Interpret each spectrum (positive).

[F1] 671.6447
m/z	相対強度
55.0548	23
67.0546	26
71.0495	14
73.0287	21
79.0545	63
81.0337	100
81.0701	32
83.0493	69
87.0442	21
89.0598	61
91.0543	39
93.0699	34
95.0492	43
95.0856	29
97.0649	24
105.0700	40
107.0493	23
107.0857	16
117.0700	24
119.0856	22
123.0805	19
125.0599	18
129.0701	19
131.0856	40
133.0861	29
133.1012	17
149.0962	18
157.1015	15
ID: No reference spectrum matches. No formula scored well. Low-mass fragments fit 157.1015 C12H13+, 149.0962 C10H13O+, 131.0856 C10H11+, 129.0701 C10H9+, 125.0599 C7H9O2+, 123.0805 C8H11O+, 119.0856 C9H11+, 117.0700 C9H9+, 107.0857 C8H11+, 107.0493 C7H7O+, 105.0700 C8H9+, 97.0649 C6H9O+, 95.0856 C7H11+, 95.0492 C6H7O+, 93.0699 C7H9+, 91.0543 C7H7+, 89.0598 C4H9O2+, 87.0442 C4H7O2+, 83.0493 C5H7O+, 81.0701 C6H9+, 81.0337 C5H5O+, 79.0545 C6H7+, 73.0287 C3H5O2+, 71.0495 C4H7O+, 67.0546 C5H7+, 55.0548 C4H7+. Commonly read as 91.0543 (benzyl or tropylium), 89.0598 (polyethylene glycol unit), though other structures fit. RT 4.3 min.

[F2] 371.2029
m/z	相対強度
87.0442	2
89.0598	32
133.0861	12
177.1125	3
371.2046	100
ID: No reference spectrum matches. Candidate ion formulas, none certain: C14H31N2O9+ (100% of fragment height). Low-mass fragments fit 89.0598 C4H9O2+, 87.0442 C4H7O2+. Commonly read as 89.0598 (polyethylene glycol unit), though other structures fit. RT 4.0 min.

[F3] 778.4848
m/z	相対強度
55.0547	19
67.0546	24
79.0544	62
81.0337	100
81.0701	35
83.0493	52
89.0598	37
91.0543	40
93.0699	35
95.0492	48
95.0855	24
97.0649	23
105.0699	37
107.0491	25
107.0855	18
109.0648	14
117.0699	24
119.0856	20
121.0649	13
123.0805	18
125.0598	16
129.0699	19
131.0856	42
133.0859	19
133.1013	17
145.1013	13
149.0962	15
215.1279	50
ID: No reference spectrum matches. No formula scored well. Low-mass fragments fit 149.0962 C10H13O+, 145.1013 C11H13+, 131.0856 C10H11+, 129.0699 C10H9+, 125.0598 C7H9O2+, 123.0805 C8H11O+, 121.0649 C8H9O+, 119.0856 C9H11+, 117.0699 C9H9+, 109.0648 C7H9O+, 107.0855 C8H11+, 107.0491 C7H7O+, 105.0699 C8H9+, 97.0649 C6H9O+, 95.0855 C7H11+, 95.0492 C6H7O+, 93.0699 C7H9+, 91.0543 C7H7+, 89.0598 C4H9O2+, 83.0493 C5H7O+, 81.0701 C6H9+, 81.0337 C5H5O+, 79.0544 C6H7+, 67.0546 C5H7+, 55.0547 C4H7+. Commonly read as 91.0543 (benzyl or tropylium), 89.0598 (polyethylene glycol unit), though other structures fit. RT 4.2 min.

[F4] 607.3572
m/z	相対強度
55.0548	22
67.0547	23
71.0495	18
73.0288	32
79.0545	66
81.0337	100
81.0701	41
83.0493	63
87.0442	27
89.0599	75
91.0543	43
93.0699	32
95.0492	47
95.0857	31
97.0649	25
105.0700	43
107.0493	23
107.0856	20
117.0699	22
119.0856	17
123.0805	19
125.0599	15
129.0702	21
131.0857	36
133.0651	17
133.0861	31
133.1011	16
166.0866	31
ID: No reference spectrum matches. Candidate ion formulas, none certain: C32H51N2O9+ (100% of fragment height). Low-mass fragments fit 131.0857 C10H11+, 129.0702 C10H9+, 125.0599 C7H9O2+, 123.0805 C8H11O+, 119.0856 C9H11+, 117.0699 C9H9+, 107.0856 C8H11+, 107.0493 C7H7O+, 105.0700 C8H9+, 97.0649 C6H9O+, 95.0857 C7H11+, 95.0492 C6H7O+, 93.0699 C7H9+, 91.0543 C7H7+, 89.0599 C4H9O2+, 87.0442 C4H7O2+, 83.0493 C5H7O+, 81.0701 C6H9+, 81.0337 C5H5O+, 79.0545 C6H7+, 73.0288 C3H5O2+, 71.0495 C4H7O+, 67.0547 C5H7+, 55.0548 C4H7+. Commonly read as 91.0543 (benzyl or tropylium), 89.0599 (polyethylene glycol unit), though other structures fit. RT 4.5 min.

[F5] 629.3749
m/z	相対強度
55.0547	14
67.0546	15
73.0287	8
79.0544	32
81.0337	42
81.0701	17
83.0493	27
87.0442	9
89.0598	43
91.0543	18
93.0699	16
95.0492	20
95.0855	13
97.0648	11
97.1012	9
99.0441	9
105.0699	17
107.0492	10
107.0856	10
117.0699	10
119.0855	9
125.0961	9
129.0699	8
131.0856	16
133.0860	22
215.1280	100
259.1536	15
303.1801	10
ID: C29H57O14+; most likely C29H56O14 as [M+H]+. No structure assigned. This scan alone may not settle the call. RT 4.1 min.
Fragment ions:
  55.0547 = C4H7+
  67.0546 = C5H7+
  73.0287 = C3H5O2+
  79.0544 = C6H7+
  81.0337 = C5H5O+
  81.0701 = C6H9+
  83.0493 = C5H7O+
  87.0442 = C4H7O2+
  89.0598 = C4H9O2+
  91.0543 = C7H7+
  93.0699 = C7H9+
  95.0492 = C6H7O+
  95.0855 = C7H11+
  97.0648 = C6H9O+
  97.1012 = C7H13+
  99.0441 = C5H7O2+
  105.0699 = C8H9+
  107.0492 = C7H7O+
  107.0856 = C8H11+
  117.0699 = C9H9+
  119.0855 = C9H11+
  125.0961 = C8H13O+
  129.0699 = C10H9+
  131.0856 = C10H11+
  215.1280 = C11H19O4+
  259.1536 = C13H23O5+
  303.1801 = C15H27O6+
Structure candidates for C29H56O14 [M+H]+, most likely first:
  O=C(O)CCCCCCCC(=O)OCCOCCOCCOCCOCCOCCOCCOCCOCCOCCO (in silico): 0.12
  O=C(CCCCCCCC(=O)OCCOCCOCCOCCOCCO)OCCOCCOCCOCCOCCO (in silico): 0.03
  O=C(CCCCCCCC(=O)OCCOCCOCCOCCOCCOCCO)OCCOCCOCCOCCO (in silico): 0.03
  something else: 0.82

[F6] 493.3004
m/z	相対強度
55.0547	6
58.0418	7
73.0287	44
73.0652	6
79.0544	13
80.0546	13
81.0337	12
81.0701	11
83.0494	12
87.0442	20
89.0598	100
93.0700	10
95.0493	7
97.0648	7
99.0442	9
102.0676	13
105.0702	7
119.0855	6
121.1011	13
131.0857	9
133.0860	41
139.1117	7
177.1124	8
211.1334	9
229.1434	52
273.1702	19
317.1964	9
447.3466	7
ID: Best ion formula, uncertain: C24H45O10+. RT 4.3 min.
Fragment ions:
  55.0547 = C4H7+
  73.0287 = C3H5O2+
  73.0652 = C4H9O+
  79.0544 = C6H7+
  81.0337 = C5H5O+
  81.0701 = C6H9+
  83.0494 = C5H7O+
  87.0442 = C4H7O2+
  89.0598 = C4H9O2+
  93.0700 = C7H9+
  95.0493 = C6H7O+
  97.0648 = C6H9O+
  99.0442 = C5H7O2+
  105.0702 = C8H9+
  119.0855 = C9H11+
  121.1011 = C9H13+
  131.0857 = C10H11+
  139.1117 = C9H15O+
  211.1334 = C12H19O3+
  229.1434 = C12H21O4+
  273.1702 = C14H25O5+
  317.1964 = C16H29O6+

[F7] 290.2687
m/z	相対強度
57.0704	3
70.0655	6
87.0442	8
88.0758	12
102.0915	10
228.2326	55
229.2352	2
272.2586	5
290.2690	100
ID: [M+H]+ of C16H35NO3; probably 2-[decyl-[2-(2-hydroxyethoxy)ethyl]amino]ethanol, CCCCCCCCCCN(CCO)CCOCCO or a near isomer. RT 4.4 min.
Fragment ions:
  57.0704 = C4H9+
  70.0655 = C4H8N+
  87.0442 = C4H7O2+
  88.0758 = C4H10NO+
  102.0915 = C5H12NO+
  228.2326 = C14H30NO+
  272.2586 = C16H34NO2+
  290.2690 = C16H36NO3+ precursor
Structure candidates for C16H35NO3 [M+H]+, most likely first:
  2-[decyl-[2-(2-hydroxyethoxy)ethyl]amino]ethanol, CCCCCCCCCCN(CCO)CCOCCO: 0.71
  something else: 0.29

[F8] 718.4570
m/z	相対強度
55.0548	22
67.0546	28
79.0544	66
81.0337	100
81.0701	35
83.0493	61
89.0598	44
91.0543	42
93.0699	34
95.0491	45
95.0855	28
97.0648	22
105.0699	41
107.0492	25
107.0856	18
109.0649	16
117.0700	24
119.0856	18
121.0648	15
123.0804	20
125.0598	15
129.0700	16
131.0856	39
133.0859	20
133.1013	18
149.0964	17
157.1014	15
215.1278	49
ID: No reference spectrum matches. Candidate ion formulas, none certain: C33H68NO15+ (100% of fragment height). Low-mass fragments fit 157.1014 C12H13+, 149.0964 C10H13O+, 131.0856 C10H11+, 129.0700 C10H9+, 125.0598 C7H9O2+, 123.0804 C8H11O+, 121.0648 C8H9O+, 119.0856 C9H11+, 117.0700 C9H9+, 109.0649 C7H9O+, 107.0856 C8H11+, 107.0492 C7H7O+, 105.0699 C8H9+, 97.0648 C6H9O+, 95.0855 C7H11+, 95.0491 C6H7O+, 93.0699 C7H9+, 91.0543 C7H7+, 89.0598 C4H9O2+, 83.0493 C5H7O+, 81.0701 C6H9+, 81.0337 C5H5O+, 79.0544 C6H7+, 67.0546 C5H7+, 55.0548 C4H7+. Commonly read as 91.0543 (benzyl or tropylium), 89.0598 (polyethylene glycol unit), though other structures fit. RT 4.1 min.

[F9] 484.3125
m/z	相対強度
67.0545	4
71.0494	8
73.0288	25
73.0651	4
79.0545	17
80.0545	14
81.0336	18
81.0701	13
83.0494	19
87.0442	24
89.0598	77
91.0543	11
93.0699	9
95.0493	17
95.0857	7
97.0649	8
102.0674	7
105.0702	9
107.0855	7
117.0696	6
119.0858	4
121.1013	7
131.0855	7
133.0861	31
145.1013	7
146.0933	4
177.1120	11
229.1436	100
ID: C22H46NO10+; most likely C22H42O10 as [M+NH4]+. No structure assigned. RT 4.2 min.
Fragment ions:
  67.0545 = C5H7+
  71.0494 = C4H7O+
  73.0288 = C3H5O2+
  73.0651 = C4H9O+
  79.0545 = C6H7+
  81.0336 = C5H5O+
  81.0701 = C6H9+
  83.0494 = C5H7O+
  87.0442 = C4H7O2+
  89.0598 = C4H9O2+
  91.0543 = C7H7+
  93.0699 = C7H9+
  95.0493 = C6H7O+
  95.0857 = C7H11+
  97.0649 = C6H9O+
  105.0702 = C8H9+
  107.0855 = C8H11+
  117.0696 = C9H9+
  119.0858 = C9H11+
  121.1013 = C9H13+
  131.0855 = C10H11+
  145.1013 = C11H13+
  229.1436 = C12H21O4+
Structure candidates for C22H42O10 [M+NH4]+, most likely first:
  bis[2-[2-(2-hydroxyethoxy)ethoxy]ethyl] decanedioate, O=C(CCCCCCCCC(=O)OCCOCCOCCO)OCCOCCOCCO: 0.12
  O=C(O)CCCCCCCCC(=O)OCCOCCOCCOCCOCCOCCO (in silico): 0.06
  something else: 0.82

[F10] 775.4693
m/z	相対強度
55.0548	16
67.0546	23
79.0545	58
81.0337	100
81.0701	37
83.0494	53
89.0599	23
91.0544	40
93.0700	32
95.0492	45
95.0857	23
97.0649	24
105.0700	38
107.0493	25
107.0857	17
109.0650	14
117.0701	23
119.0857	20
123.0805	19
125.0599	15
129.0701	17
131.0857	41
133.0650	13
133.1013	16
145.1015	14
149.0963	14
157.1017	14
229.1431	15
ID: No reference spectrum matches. No formula scored well. Low-mass fragments fit 157.1017 C12H13+, 149.0963 C10H13O+, 145.1015 C11H13+, 131.0857 C10H11+, 129.0701 C10H9+, 125.0599 C7H9O2+, 123.0805 C8H11O+, 119.0857 C9H11+, 117.0701 C9H9+, 109.0650 C7H9O+, 107.0857 C8H11+, 107.0493 C7H7O+, 105.0700 C8H9+, 97.0649 C6H9O+, 95.0857 C7H11+, 95.0492 C6H7O+, 93.0700 C7H9+, 91.0544 C7H7+, 89.0599 C4H9O2+, 83.0494 C5H7O+, 81.0701 C6H9+, 81.0337 C5H5O+, 79.0545 C6H7+, 67.0546 C5H7+, 55.0548 C4H7+. Commonly read as 91.0544 (benzyl or tropylium), 89.0599 (polyethylene glycol unit), though other structures fit. RT 4.4 min.

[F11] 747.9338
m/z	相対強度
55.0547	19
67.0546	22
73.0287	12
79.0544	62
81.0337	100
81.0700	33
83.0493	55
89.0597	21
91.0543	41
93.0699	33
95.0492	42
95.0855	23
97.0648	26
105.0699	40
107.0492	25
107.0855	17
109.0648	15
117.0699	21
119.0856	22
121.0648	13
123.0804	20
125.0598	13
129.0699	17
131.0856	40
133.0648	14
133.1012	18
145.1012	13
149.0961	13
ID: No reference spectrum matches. No formula scored well. Low-mass fragments fit 149.0961 C10H13O+, 145.1012 C11H13+, 131.0856 C10H11+, 129.0699 C10H9+, 125.0598 C7H9O2+, 123.0804 C8H11O+, 121.0648 C8H9O+, 119.0856 C9H11+, 117.0699 C9H9+, 109.0648 C7H9O+, 107.0855 C8H11+, 107.0492 C7H7O+, 105.0699 C8H9+, 97.0648 C6H9O+, 95.0855 C7H11+, 95.0492 C6H7O+, 93.0699 C7H9+, 91.0543 C7H7+, 89.0597 C4H9O2+, 83.0493 C5H7O+, 81.0700 C6H9+, 81.0337 C5H5O+, 79.0544 C6H7+, 73.0287 C3H5O2+, 67.0546 C5H7+, 55.0547 C4H7+. Commonly read as 91.0543 (benzyl or tropylium), 89.0597 (polyethylene glycol unit), though other structures fit. RT 4.1 min.

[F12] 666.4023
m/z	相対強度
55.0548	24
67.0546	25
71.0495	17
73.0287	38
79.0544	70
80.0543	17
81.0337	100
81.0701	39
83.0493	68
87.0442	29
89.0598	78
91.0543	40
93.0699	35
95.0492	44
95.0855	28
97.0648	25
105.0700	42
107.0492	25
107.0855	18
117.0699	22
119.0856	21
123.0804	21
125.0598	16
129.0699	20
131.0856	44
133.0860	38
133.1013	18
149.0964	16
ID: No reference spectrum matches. Candidate ion formulas, none certain: C32H60NO13+ (100% of fragment height). Low-mass fragments fit 149.0964 C10H13O+, 131.0856 C10H11+, 129.0699 C10H9+, 125.0598 C7H9O2+, 123.0804 C8H11O+, 119.0856 C9H11+, 117.0699 C9H9+, 107.0855 C8H11+, 107.0492 C7H7O+, 105.0700 C8H9+, 97.0648 C6H9O+, 95.0855 C7H11+, 95.0492 C6H7O+, 93.0699 C7H9+, 91.0543 C7H7+, 89.0598 C4H9O2+, 87.0442 C4H7O2+, 83.0493 C5H7O+, 81.0701 C6H9+, 81.0337 C5H5O+, 79.0544 C6H7+, 73.0287 C3H5O2+, 71.0495 C4H7O+, 67.0546 C5H7+, 55.0548 C4H7+. Commonly read as 91.0543 (benzyl or tropylium), 89.0598 (polyethylene glycol unit), though other structures fit. RT 4.3 min.

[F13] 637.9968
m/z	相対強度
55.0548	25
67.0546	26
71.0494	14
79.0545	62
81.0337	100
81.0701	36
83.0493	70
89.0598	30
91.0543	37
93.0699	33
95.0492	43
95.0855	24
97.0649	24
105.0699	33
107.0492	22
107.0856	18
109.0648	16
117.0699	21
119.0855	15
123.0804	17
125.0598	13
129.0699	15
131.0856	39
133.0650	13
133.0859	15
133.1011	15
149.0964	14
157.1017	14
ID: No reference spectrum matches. No formula scored well. Low-mass fragments fit 157.1017 C12H13+, 149.0964 C10H13O+, 131.0856 C10H11+, 129.0699 C10H9+, 125.0598 C7H9O2+, 123.0804 C8H11O+, 119.0855 C9H11+, 117.0699 C9H9+, 109.0648 C7H9O+, 107.0856 C8H11+, 107.0492 C7H7O+, 105.0699 C8H9+, 97.0649 C6H9O+, 95.0855 C7H11+, 95.0492 C6H7O+, 93.0699 C7H9+, 91.0543 C7H7+, 89.0598 C4H9O2+, 83.0493 C5H7O+, 81.0701 C6H9+, 81.0337 C5H5O+, 79.0545 C6H7+, 71.0494 C4H7O+, 67.0546 C5H7+, 55.0548 C4H7+. Commonly read as 91.0543 (benzyl or tropylium), 89.0598 (polyethylene glycol unit), though other structures fit. RT 4.2 min.

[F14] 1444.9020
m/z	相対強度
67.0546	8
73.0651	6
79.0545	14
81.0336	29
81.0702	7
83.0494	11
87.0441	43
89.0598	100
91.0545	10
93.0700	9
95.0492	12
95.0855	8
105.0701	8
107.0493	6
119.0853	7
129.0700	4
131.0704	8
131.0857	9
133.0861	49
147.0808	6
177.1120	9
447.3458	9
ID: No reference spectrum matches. No formula scored well. Low-mass fragments fit 131.0857 C10H11+, 131.0704 C6H11O3+, 119.0853 C9H11+, 107.0493 C7H7O+, 105.0701 C8H9+, 95.0855 C7H11+, 95.0492 C6H7O+, 93.0700 C7H9+, 91.0545 C7H7+, 89.0598 C4H9O2+, 87.0441 C4H7O2+, 83.0494 C5H7O+, 81.0702 C6H9+, 81.0336 C5H5O+, 79.0545 C6H7+, 73.0651 C4H9O+, 67.0546 C5H7+. Commonly read as 89.0598 (polyethylene glycol unit), though other structures fit. RT 3.9 min.

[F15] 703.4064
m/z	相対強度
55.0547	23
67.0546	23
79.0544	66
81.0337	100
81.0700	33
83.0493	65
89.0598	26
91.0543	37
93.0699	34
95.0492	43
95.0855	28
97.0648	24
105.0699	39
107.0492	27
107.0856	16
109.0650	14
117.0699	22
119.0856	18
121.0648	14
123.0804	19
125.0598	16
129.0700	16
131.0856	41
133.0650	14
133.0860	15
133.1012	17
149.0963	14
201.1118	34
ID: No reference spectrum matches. Candidate ion formulas, none certain: C39H59O11+ (100% of fragment height). Low-mass fragments fit 149.0963 C10H13O+, 131.0856 C10H11+, 129.0700 C10H9+, 125.0598 C7H9O2+, 123.0804 C8H11O+, 121.0648 C8H9O+, 119.0856 C9H11+, 117.0699 C9H9+, 109.0650 C7H9O+, 107.0856 C8H11+, 107.0492 C7H7O+, 105.0699 C8H9+, 97.0648 C6H9O+, 95.0855 C7H11+, 95.0492 C6H7O+, 93.0699 C7H9+, 91.0543 C7H7+, 89.0598 C4H9O2+, 83.0493 C5H7O+, 81.0700 C6H9+, 81.0337 C5H5O+, 79.0544 C6H7+, 67.0546 C5H7+, 55.0547 C4H7+. Commonly read as 91.0543 (benzyl or tropylium), 89.0598 (polyethylene glycol unit), though other structures fit. RT 3.9 min.

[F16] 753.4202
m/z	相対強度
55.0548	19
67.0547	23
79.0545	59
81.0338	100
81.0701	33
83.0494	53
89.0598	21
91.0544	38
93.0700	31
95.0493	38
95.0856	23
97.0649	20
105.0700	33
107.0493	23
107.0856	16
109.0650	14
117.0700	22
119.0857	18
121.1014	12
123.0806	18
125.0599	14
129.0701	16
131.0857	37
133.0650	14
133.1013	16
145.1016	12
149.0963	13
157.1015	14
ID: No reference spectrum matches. Candidate ion formulas, none certain: C43H61O11+ (100% of fragment height). If right, neutral C43H60O11, [M+H]+. Assuming C43H61O11+: assigned ions: 157.1015 C12H13+, 149.0963 C10H13O+, 145.1016 C11H13+, 133.0650 C9H9O+, 131.0857 C10H11+, 129.0701 C10H9+, 125.0599 C7H9O2+, 123.0806 C8H11O+, 121.1014 C9H13+, 119.0857 C9H11+, 117.0700 C9H9+, 109.0650 C7H9O+, 107.0856 C8H11+, 107.0493 C7H7O+, 105.0700 C8H9+, 97.0649 C6H9O+, 95.0856 C7H11+, 95.0493 C6H7O+, 93.0700 C7H9+, 91.0544 C7H7+, 83.0494 C5H7O+, 81.0701 C6H9+, 81.0338 C5H5O+, 79.0545 C6H7+, 67.0547 C5H7+, 55.0548 C4H7+. RT 4.4 min.

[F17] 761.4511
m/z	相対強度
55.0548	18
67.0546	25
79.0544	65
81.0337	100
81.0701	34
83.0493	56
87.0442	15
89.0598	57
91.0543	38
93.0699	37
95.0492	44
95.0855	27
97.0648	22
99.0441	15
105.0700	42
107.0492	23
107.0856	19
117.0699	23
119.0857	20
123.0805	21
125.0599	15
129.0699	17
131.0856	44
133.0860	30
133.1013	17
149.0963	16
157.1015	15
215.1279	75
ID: Best ion formula, uncertain: C35H69O17+. This ion alone may not settle the call. RT 4.2 min.
Fragment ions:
  55.0548 = C4H7+
  67.0546 = C5H7+
  79.0544 = C6H7+
  81.0337 = C5H5O+
  81.0701 = C6H9+
  83.0493 = C5H7O+
  87.0442 = C4H7O2+
  89.0598 = C4H9O2+
  91.0543 = C7H7+
  93.0699 = C7H9+
  95.0492 = C6H7O+
  95.0855 = C7H11+
  97.0648 = C6H9O+
  99.0441 = C5H7O2+
  105.0700 = C8H9+
  107.0492 = C7H7O+
  107.0856 = C8H11+
  117.0699 = C9H9+
  119.0857 = C9H11+
  123.0805 = C8H11O+
  125.0599 = C7H9O2+
  129.0699 = C10H9+
  131.0856 = C10H11+
  149.0963 = C10H13O+
  157.1015 = C12H13+
  215.1279 = C11H19O4+

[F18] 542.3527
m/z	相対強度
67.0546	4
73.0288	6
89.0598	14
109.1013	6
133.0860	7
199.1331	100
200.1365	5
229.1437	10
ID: C25H52NO11+; most likely C25H48O11 as [M+NH4]+. No structure assigned. RT 4.3 min.
Fragment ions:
  67.0546 = C5H7+
  73.0288 = C3H5O2+
  89.0598 = C4H9O2+
  109.1013 = C8H13+
  199.1331 = C11H19O3+
  229.1437 = C12H21O4+

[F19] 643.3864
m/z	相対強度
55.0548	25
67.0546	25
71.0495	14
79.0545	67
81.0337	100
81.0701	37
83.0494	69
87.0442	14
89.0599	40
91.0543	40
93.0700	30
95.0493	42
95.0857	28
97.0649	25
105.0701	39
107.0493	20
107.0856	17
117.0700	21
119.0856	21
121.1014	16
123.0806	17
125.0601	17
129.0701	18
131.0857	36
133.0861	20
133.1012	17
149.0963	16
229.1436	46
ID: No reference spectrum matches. Candidate ion formulas, none certain: C37H55O9+ (100% of fragment height). Low-mass fragments fit 149.0963 C10H13O+, 131.0857 C10H11+, 129.0701 C10H9+, 125.0601 C7H9O2+, 123.0806 C8H11O+, 121.1014 C9H13+, 119.0856 C9H11+, 117.0700 C9H9+, 107.0856 C8H11+, 107.0493 C7H7O+, 105.0701 C8H9+, 97.0649 C6H9O+, 95.0857 C7H11+, 95.0493 C6H7O+, 93.0700 C7H9+, 91.0543 C7H7+, 89.0599 C4H9O2+, 87.0442 C4H7O2+, 83.0494 C5H7O+, 81.0701 C6H9+, 81.0337 C5H5O+, 79.0545 C6H7+, 71.0495 C4H7O+, 67.0546 C5H7+, 55.0548 C4H7+. Commonly read as 91.0543 (benzyl or tropylium), 89.0599 (polyethylene glycol unit), though other structures fit. RT 4.4 min.

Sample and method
Source: Homo sapiens
Instrument: Q Exactive
Swab type: S1
Method: C18 RP-UHPLC Q Exactive positive
Extract: 90% ethanol
Material: feces
Dataset: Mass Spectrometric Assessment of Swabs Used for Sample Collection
